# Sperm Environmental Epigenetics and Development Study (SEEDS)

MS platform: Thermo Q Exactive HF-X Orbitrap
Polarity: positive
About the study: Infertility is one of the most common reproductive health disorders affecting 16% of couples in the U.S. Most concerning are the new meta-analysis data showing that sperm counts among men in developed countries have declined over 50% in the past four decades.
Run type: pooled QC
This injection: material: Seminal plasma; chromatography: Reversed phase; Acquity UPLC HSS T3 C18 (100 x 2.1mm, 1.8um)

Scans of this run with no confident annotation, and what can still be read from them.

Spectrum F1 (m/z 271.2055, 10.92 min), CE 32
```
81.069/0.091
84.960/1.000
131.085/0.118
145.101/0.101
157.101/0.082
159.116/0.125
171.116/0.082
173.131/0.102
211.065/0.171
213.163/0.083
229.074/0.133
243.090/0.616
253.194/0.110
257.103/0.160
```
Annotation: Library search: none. No formula scored well. Fragments with one fitting formula: 157.101 C12H13+, 145.101 C11H13+, 131.085 C10H11+, 81.069 C6H9+. The spectrum may be mixed.

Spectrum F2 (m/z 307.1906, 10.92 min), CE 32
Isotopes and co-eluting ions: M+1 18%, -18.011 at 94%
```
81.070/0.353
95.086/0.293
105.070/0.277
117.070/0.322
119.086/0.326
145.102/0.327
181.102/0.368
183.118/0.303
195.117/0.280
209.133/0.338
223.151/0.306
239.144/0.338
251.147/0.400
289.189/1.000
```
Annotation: Tentative composition C18H27O4+.

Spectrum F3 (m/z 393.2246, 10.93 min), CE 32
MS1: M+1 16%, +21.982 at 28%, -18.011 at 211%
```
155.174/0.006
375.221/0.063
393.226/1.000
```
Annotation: Composition C20H34NaO6+; not identified further. This scan alone may not settle the call.

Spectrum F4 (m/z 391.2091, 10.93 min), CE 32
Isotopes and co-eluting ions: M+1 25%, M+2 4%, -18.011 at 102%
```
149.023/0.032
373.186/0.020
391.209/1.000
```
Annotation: C20H32NaO6+; most likely C20H32O6 as [M+Na]+. No structure assigned. This scan alone may not settle the call. Estimated probability 0.77.
Fragment ions: 149.023 C8H5O3+; 391.209 precursor

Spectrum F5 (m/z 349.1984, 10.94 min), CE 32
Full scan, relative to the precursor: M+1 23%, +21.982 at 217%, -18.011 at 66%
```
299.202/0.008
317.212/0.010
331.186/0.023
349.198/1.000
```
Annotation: Tentative composition C18H30NaO5+. This scan alone may not settle the call.

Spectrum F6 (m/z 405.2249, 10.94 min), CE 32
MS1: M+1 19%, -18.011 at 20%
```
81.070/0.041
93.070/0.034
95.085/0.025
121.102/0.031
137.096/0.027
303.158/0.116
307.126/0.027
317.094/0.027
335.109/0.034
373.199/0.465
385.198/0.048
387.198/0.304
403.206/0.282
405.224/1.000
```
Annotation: C21H34NaO6+; most likely C21H34O6 as [M+Na]+. No structure assigned.

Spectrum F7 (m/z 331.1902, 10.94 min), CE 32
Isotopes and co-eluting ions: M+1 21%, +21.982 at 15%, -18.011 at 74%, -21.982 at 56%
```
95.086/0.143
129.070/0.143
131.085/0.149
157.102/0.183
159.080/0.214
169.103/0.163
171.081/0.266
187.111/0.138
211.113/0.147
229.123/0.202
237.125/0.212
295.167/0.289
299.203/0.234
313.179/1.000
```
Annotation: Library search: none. No formula scored well. Losses from the precursor: H2O to 313.179. Fragments with one fitting formula: 131.085 C10H11+, 129.070 C10H9+, 95.086 C7H11+.

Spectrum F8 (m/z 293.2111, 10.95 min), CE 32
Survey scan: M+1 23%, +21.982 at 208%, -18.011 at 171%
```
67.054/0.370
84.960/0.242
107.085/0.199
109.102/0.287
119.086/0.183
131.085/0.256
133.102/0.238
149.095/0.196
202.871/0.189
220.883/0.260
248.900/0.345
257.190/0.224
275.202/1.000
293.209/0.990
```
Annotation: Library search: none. No formula scored well. Losses from the precursor: H2O to 275.202, 2 H2O to 257.190. Fragments with one fitting formula: 131.085 C10H11+, 119.086 C9H11+, 109.102 C8H13+, 107.085 C8H11+, 67.054 C5H7+.

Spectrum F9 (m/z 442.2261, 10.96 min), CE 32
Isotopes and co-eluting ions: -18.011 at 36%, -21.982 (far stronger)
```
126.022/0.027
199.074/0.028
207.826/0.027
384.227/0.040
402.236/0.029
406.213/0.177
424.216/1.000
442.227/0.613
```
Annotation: Composition C22H36NO6S+; not identified further. This scan alone may not settle the call. Estimated probability 0.95.
Fragment ions: 424.216 C22H34NO5S+ loss of H2O; 442.227 precursor
Possible structures for C22H37NO7S [M+H-H2O]+ (probability): CCCCCC(O)C=CC1C(O)CC(=O)C1CC=CCCCC(=O)NCCS(=O)(=O)O: 0.15; not listed: 0.85

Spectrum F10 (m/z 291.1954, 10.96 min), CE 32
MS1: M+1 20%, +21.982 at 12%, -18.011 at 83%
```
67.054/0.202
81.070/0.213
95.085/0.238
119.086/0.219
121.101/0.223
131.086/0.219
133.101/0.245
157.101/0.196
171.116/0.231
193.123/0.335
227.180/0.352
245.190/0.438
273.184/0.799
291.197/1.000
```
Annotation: C18H27O3+; most likely C18H26O3 as [M+H]+. No structure assigned. Estimated probability 0.91.
Fragment ions: 67.054 C5H7+; 81.070 C6H9+; 95.085 C7H11+ loss of C11H16O3; 119.086 C9H11+ loss of C9H16O3; 121.101 C9H13+ loss of C9H14O3; 131.086 C10H11+ loss of C8H16O3; 133.101 C10H13+ loss of C8H14O3; 157.101 C12H13+ loss of C6H14O3; 171.116 C13H15+ loss of C5H12O3; 193.123 C12H17O2+ loss of C6H10O; 227.180 C17H23+ loss of CH2O2 + H2O; 245.190 C17H25O+ loss of CH2O2; 291.197 precursor

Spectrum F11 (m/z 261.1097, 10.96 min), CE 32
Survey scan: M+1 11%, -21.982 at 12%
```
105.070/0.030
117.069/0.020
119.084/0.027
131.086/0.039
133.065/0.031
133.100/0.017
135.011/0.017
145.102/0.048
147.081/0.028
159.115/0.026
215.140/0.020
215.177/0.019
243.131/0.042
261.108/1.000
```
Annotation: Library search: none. No formula scored well. Fragments with one fitting formula: 145.102 C11H13+, 131.086 C10H11+, 105.070 C8H9+.

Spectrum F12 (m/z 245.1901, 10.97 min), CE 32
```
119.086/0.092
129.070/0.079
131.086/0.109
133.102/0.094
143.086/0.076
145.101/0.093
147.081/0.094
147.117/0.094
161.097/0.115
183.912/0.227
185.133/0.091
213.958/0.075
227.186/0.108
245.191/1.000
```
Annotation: Composition C17H25O+; not identified further. Estimated probability 1.00. The spectrum may be mixed.
Fragment ions: 119.086 C9H11+ loss of C8H14O; 129.070 C10H9+ loss of C7H16O; 131.086 C10H11+ loss of C7H14O; 133.102 C10H13+ loss of C7H12O; 143.086 C11H11+ loss of C6H14O; 145.101 C11H13+ loss of C6H12O; 147.081 C10H11O+ loss of C7H14; 147.117 C11H15+ loss of C6H10O; 161.097 C11H13O+ loss of C6H12; 185.133 C14H17+ loss of C3H8O; 245.191 precursor

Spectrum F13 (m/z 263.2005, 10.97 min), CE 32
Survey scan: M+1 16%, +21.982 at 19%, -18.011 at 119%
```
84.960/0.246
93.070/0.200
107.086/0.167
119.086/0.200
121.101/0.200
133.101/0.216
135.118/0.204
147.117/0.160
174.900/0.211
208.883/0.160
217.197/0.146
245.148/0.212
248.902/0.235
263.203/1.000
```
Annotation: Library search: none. No formula scored well. Fragments with one fitting formula: 147.117 C11H15+, 133.101 C10H13+, 121.101 C9H13+, 119.086 C9H11+, 107.086 C8H11+, 93.070 C7H9+.

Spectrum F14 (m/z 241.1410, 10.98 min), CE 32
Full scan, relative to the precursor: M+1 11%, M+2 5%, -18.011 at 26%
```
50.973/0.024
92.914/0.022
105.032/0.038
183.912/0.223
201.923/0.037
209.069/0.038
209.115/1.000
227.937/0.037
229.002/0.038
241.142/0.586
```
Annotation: Tentative composition C11H22NaO4+. This scan alone may not settle the call. Estimated probability 0.79.
Fragment ions: 209.115 C10H18NaO3+ loss of CH4O; 241.142 precursor

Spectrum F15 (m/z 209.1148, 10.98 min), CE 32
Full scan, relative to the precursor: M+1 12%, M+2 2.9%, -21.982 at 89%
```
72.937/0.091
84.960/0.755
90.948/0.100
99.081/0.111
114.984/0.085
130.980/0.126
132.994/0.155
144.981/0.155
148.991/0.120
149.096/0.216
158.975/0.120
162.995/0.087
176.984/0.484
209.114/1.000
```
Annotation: Composition C10H18NaO3+; not identified further. This ion alone may not settle the call. Some main peaks are unassigned, so the spectrum may be mixed.

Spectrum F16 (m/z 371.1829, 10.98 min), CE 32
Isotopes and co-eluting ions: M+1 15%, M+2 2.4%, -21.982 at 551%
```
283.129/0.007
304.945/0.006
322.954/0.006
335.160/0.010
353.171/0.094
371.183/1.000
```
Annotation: Tentative composition C20H28NaO5+. This scan alone may not settle the call. Estimated probability 0.90.
Fragment ions: 353.171 C20H26NaO4+ loss of H2O; 371.183 precursor

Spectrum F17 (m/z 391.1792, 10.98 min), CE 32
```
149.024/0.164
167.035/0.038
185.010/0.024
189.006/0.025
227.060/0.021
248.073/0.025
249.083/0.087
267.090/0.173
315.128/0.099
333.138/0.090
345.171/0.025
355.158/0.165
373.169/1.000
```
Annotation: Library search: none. No formula scored well. Losses from the precursor: H2O to 373.169. The spectrum may be mixed.

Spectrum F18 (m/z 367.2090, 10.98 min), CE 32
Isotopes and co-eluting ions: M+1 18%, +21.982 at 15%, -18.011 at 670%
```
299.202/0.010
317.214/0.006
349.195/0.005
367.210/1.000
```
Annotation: Tentative composition C18H32NaO6+. This scan alone may not settle the call.

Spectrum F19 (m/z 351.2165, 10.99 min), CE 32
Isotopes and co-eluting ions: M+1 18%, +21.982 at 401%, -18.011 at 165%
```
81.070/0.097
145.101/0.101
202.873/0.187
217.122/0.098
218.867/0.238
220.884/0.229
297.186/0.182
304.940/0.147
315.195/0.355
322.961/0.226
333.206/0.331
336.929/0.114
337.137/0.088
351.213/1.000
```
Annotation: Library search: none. No formula scored well. Losses from the precursor: H2O to 333.206, 2 H2O to 315.195. Fragments with one fitting formula: 145.101 C11H13+, 81.070 C6H9+.

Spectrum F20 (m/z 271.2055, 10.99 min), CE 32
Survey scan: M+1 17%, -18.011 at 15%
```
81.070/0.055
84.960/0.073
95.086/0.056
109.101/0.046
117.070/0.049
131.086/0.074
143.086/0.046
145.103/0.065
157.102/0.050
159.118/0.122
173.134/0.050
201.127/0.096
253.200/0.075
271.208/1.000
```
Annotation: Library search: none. No formula scored well. Fragments with one fitting formula: 143.086 C11H11+, 117.070 C9H9+, 109.101 C8H13+, 95.086 C7H11+, 81.070 C6H9+.

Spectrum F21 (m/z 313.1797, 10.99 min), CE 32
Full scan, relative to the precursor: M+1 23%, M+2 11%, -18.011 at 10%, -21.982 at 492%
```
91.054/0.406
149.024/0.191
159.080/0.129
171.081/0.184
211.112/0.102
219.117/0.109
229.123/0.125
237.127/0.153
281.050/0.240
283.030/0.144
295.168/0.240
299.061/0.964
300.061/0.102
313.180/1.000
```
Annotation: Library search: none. No formula scored well. Losses from the precursor: H2O to 295.168. Fragments with one fitting formula: 91.054 C7H7+.

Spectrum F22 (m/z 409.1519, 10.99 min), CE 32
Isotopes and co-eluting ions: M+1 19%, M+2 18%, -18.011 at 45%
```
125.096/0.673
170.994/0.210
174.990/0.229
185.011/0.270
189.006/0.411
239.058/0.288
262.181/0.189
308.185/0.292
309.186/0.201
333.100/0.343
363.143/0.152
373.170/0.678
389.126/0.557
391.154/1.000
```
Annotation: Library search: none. No formula scored well. Fragments with one fitting formula: 125.096 C8H13O+.

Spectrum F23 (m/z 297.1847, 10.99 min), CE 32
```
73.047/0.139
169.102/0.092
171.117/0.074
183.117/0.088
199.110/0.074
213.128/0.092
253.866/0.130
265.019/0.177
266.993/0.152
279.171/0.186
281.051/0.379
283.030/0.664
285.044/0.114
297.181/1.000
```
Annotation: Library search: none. No formula scored well. Fragments with one fitting formula: 171.117 C13H15+. The spectrum may be mixed.

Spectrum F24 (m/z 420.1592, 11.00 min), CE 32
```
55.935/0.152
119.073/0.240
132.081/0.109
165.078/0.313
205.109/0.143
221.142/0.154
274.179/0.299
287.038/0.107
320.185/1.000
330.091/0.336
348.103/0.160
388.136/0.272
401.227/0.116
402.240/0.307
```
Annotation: Likely iron adduct ion: FeC18H35NO4Cl+. This scan alone may not settle the call. Estimated probability 0.78. The spectrum may be mixed.

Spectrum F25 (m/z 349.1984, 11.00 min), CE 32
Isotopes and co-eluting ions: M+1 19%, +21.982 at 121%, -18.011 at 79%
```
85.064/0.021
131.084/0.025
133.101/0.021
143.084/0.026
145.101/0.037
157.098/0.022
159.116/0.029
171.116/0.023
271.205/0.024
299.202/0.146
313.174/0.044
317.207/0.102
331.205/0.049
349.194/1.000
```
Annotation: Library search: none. No formula scored well. Fragments with one fitting formula: 133.101 C10H13+.

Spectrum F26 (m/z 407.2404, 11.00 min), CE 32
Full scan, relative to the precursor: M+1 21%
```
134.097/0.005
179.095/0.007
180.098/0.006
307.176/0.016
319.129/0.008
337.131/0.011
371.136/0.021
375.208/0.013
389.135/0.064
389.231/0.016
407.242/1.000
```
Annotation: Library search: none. No formula scored well. Losses from the precursor: H2O to 389.231. Fragments with one fitting formula: 134.097 C9H12N+.

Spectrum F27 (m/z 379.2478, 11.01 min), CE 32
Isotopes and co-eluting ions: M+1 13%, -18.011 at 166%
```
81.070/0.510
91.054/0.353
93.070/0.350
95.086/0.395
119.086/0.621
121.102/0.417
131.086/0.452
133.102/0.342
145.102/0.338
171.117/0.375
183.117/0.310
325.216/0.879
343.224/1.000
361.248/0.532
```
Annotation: Composition C22H35O5+; not identified further. Estimated probability 0.99.
Fragment ions: 81.070 C6H9+; 91.054 C7H7+; 93.070 C7H9+; 95.086 C7H11+; 119.086 C9H11+; 121.102 C9H13+; 131.086 C10H11+; 133.102 C10H13+; 145.102 C11H13+; 171.117 C13H15+; 183.117 C14H15+ loss of C8H20O5; 325.216 C22H29O2+ loss of 3 H2O

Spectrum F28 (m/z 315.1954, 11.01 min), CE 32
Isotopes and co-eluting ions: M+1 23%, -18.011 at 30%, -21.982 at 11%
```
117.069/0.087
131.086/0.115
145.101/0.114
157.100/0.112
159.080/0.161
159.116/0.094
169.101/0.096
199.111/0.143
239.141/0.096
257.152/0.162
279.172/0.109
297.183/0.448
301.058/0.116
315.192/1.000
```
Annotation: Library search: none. No formula scored well. Fragments with one fitting formula: 145.101 C11H13+, 131.086 C10H11+.

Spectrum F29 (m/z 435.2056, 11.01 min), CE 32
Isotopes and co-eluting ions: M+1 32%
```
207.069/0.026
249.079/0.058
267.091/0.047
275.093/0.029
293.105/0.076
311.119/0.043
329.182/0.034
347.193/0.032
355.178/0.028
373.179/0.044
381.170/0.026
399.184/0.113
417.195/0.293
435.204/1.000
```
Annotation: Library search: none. No formula scored well. Losses from the precursor: H2O to 417.195, 2 H2O to 399.184.
